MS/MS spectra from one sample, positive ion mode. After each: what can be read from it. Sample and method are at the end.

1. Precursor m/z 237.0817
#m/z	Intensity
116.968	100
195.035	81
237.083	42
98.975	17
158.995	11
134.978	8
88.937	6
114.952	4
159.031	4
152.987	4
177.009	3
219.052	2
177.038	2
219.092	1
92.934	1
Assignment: Probably not a sample metabolite as such: calcium adduct ion, CaC8H21O3S+. RT = 0.1 min

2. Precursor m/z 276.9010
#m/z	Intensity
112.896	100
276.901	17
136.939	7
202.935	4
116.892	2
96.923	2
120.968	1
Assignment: Probably not a sample metabolite as such: salt cluster ion, C4H6O4ClNa2K2+. RT = 0.4 min

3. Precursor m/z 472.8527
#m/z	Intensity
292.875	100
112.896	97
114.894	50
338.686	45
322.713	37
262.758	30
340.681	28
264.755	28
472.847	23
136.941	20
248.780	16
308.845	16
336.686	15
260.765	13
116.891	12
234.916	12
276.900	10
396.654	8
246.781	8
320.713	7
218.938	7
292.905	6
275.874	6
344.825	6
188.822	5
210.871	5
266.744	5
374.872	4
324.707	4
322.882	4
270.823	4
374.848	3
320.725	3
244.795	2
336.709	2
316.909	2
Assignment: Likely inorganic or metal-containing ion. This scan alone may not settle the call. RT = 0.4 min

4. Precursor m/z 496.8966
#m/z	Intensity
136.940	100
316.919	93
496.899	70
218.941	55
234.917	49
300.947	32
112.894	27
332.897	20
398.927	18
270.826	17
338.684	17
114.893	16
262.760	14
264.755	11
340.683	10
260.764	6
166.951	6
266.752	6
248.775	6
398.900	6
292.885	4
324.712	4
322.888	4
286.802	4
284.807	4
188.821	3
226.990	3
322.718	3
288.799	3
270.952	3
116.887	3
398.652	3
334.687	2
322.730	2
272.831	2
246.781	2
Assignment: Likely inorganic or metal-containing ion. RT = 0.4 min

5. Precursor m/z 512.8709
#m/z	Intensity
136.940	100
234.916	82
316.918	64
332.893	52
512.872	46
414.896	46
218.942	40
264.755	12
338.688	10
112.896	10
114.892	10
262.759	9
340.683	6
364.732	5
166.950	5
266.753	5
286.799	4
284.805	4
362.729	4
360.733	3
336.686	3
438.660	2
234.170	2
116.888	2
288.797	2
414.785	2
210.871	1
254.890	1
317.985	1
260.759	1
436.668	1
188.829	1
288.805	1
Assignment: Likely inorganic or metal-containing ion. RT = 0.4 min

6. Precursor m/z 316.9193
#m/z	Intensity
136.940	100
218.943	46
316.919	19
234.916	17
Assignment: Probably not a sample metabolite as such: salt cluster ion, C4H9O8PNaK2+. RT = 0.4 min

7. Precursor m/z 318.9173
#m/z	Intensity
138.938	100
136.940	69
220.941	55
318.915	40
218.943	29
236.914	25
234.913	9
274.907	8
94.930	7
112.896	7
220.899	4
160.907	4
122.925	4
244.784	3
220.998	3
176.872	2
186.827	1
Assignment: Likely inorganic or metal-containing ion. RT = 0.4 min

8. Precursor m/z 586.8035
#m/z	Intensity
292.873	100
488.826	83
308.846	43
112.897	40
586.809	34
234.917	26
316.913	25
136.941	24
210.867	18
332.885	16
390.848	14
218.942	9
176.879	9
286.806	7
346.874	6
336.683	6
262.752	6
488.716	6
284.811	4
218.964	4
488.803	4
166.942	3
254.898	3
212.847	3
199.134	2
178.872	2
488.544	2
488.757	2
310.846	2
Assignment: Likely inorganic or metal-containing ion. RT = 0.4 min

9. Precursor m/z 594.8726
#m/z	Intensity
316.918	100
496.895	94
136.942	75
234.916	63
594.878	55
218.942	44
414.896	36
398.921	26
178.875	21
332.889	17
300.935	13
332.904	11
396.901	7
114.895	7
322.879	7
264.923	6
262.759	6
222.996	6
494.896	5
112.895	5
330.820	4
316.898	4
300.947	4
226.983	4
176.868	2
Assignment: Likely inorganic or metal-containing ion. RT = 0.4 min

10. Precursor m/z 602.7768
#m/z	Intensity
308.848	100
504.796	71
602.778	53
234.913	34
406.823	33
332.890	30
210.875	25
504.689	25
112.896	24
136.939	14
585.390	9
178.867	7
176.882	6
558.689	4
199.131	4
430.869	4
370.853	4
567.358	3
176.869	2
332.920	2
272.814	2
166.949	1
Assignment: Likely inorganic or metal-containing ion. RT = 0.4 min

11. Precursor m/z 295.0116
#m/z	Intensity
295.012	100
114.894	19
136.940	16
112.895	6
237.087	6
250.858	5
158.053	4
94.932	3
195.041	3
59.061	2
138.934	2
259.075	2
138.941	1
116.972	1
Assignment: Likely inorganic or metal-containing ion. RT = 0.5 min

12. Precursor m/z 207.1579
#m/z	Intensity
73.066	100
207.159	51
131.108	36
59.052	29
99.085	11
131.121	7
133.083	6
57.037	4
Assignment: Ion formula probably C10H23O4+. This scan alone may not settle the call. RT = 0.5 min

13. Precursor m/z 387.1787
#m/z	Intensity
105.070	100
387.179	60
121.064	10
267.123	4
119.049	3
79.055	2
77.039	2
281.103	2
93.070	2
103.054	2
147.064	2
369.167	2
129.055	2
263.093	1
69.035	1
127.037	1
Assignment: Tentatively Cc1ccc(C2OC3COC(c4ccc(C)cc4)OC3C(C(O)CO)O2)cc1 (C22H26O6, [M+H]+). RT = 0.5 min.
Peak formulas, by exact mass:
105.070 = C8H9+
121.064 = C8H9O+
387.179 = C22H27O6+ precursor
Ranked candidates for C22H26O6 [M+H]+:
Cc1ccc(C2OC3COC(c4ccc(C)cc4)OC3C(C(O)CO)O2)cc1 (50%)
Cc1ccc(C2OCC(C3OC(c4ccc(C)cc4)OC3C(O)CO)O2)cc1 (5%)
Cc1ccc(C2OCC(C(O)C(O)C3COC(c4ccc(C)cc4)O3)O2)cc1 (4%)
not listed (41%)

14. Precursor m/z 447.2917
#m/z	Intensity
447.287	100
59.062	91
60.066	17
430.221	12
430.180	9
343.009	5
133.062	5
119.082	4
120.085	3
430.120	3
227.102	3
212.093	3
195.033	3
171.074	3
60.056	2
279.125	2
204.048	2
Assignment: Composition C21H44NaO8+; not identified further. Another ion of the same compound would help confirm this. RT = 0.5 min

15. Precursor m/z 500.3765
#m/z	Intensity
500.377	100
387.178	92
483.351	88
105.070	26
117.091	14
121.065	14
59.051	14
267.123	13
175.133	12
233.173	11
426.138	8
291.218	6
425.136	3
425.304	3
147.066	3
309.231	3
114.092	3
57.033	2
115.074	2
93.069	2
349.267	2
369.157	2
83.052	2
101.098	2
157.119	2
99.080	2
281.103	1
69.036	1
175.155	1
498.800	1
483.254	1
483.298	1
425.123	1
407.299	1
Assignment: Composition C24H54NO9+; not identified further. Class: Organooxygen compounds. RT = 0.5 min.
Peak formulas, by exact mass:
105.070 = C8H9+
117.091 = C6H13O2+
121.065 = C8H9O+
175.133 = C9H19O3+
233.173 = C12H25O4+
483.351 = C24H51O9+ (loss of NH3)
500.377 = C24H54NO9+ precursor

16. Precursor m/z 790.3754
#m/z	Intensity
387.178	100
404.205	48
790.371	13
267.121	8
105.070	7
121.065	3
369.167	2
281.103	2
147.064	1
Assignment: Ion C44H56NO12+, likely [2M+NH4]+ of C22H26O6; structure open. Another ion of the same compound would help confirm this. RT = 0.5 min.
Peak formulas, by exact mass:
105.070 = C8H9+
267.121 = C14H19O5+
387.178 = C22H27O6+
404.205 = C22H30NO6+
790.371 = C44H56NO12+ precursor

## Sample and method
Run details: method: positive ion mode; run type: pooled QC
Study: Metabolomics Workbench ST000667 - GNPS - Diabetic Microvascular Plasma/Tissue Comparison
